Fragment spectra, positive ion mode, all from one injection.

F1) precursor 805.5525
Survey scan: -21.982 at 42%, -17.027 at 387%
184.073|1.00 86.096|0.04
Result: [M+H]+ of PC 38:7, C46H78NO8P. The selected precursor is its M+1 isotope peak. Estimated probability 0.92. RT = 15.0 min CE 27.5.

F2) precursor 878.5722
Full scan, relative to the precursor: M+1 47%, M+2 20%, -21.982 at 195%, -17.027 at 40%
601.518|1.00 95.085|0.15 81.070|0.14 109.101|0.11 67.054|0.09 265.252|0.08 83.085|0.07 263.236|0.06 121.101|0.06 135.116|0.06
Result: C45H85NO13P+; most likely C45H81O13P as [M+NH4]+. No structure assigned. Estimated probability 0.75. RT = 15.0 min CE 27.5.
Fragment ions: 601.518 C39H69O4+; 265.252 C18H33O+; 263.236 C18H31O+; 135.116 C10H15+; 121.101 C9H13+; 109.101 C8H13+; 95.085 C7H11+; 83.085 C6H11+; 81.070 C6H9+; 67.054 C5H7+

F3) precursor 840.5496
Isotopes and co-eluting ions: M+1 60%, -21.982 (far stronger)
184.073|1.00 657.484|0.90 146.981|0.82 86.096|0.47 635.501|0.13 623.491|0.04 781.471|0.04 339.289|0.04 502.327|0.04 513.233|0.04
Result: Ion formula probably C47H80NNaO8P+. Estimated probability 0.77. RT = 15.1 min CE 27.5.
Fragment ions: 339.289 C21H39O3+; 146.981 C2H5NaO4P+; 86.096 C5H12N+

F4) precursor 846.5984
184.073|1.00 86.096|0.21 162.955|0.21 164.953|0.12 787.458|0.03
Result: C49H85NO8P+; most likely C49H84NO8P as [M+H]+. No structure assigned. A better scan would help confirm this. Estimated probability 0.76. The spectrum may be mixed. RT = 15.0 min CE 27.5.
Fragment ions: 86.096 C5H12N+

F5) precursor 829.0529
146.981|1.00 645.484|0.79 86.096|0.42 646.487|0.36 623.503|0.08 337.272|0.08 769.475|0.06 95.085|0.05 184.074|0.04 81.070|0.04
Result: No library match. Formula: undetermined. Small ions: 95.085 C7H11+, 86.096 C5H12N+. The spectrum may be mixed. RT = 14.9 min CE 27.5.

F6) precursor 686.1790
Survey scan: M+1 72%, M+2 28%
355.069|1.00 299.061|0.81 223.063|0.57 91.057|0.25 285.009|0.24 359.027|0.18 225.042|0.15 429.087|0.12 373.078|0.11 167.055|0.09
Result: Likely siloxane background ion. Estimated probability 0.95. RT = 14.9 min CE 27.5.

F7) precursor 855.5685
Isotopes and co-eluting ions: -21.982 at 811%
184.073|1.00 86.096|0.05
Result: Ion formula probably C48H82NNaO8P+. The selected precursor is its M+1 isotope peak. Estimated probability 0.82. RT = 15.0 min CE 27.5.

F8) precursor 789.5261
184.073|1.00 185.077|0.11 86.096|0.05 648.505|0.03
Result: Probably PE 40:8, C45H74NO8P, as [M+H]+. The selected precursor is its M+1 isotope peak. Estimated probability 0.89. The spectrum may be mixed. RT = 14.9 min CE 27.5.

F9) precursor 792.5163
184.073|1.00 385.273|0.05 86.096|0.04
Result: A weak lead: PC 36:7;O, C44H74NO9P, [M+H]+. Estimated probability 0.66. The spectrum may be mixed. RT = 15.1 min CE 27.5.
Fragment ions: 385.273 C25H37O3+; 86.096 C5H12N+

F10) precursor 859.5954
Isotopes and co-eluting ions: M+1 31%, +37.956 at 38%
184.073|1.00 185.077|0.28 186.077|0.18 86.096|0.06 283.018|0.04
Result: Ion formula probably C49H84N2O8P+. Another ion of the same compound would help confirm this. Estimated probability 0.71. RT = 15.0 min CE 27.5.
Fragment ions: 86.096 C5H12N+

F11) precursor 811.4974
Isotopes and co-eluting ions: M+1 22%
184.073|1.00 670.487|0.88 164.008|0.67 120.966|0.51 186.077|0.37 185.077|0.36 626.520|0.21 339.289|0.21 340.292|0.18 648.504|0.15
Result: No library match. Formula: undetermined. RT = 15.0 min CE 27.5.

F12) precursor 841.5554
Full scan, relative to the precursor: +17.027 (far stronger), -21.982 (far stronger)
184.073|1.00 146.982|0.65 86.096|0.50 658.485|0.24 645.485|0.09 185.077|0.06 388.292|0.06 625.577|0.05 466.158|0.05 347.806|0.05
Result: Ion formula probably C47H80NNaO8P+. The selected precursor is its M+1 isotope peak. Estimated probability 0.74. RT = 15.0 min CE 27.5.

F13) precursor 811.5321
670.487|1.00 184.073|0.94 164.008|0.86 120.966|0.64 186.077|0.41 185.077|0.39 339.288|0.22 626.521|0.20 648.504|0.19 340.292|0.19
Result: The ion is C44H77NO10P+. The selected precursor is its M+1 isotope peak. The spectrum may be mixed. RT = 15.1 min CE 27.5.

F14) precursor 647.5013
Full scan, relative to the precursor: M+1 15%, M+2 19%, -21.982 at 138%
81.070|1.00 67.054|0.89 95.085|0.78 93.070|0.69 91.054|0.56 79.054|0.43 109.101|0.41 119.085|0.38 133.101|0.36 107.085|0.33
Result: C43H67O4+; most likely C43H68O5 as [M+H-H2O]+. No structure assigned. Estimated probability 0.88. RT = 15.1 min CE 27.5.
Fragment ions: 133.101 C10H13+; 119.085 C9H11+; 109.101 C8H13+; 107.085 C8H11+; 95.085 C7H11+; 93.070 C7H9+; 91.054 C7H7+; 81.070 C6H9+; 79.054 C6H7+; 67.054 C5H7+

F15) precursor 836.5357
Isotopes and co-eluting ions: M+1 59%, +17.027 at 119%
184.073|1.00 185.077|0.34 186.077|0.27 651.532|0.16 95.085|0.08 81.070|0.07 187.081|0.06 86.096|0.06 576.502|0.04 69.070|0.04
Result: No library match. Formula: undetermined. Small ions: 95.085 C7H11+, 86.096 C5H12N+, 81.070 C6H9+. RT = 15.1 min CE 27.5.

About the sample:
Mass spectrometer: Thermo Q Exactive Orbitrap
Method: positive mode
Run type: pooled QC
Sample metadata: sample source: Heart; material: Heart; chromatography: Reversed phase; Imtakt Cadenza CD-C18 (150 x 2.1mm, 3um); genotype: WT
Dataset: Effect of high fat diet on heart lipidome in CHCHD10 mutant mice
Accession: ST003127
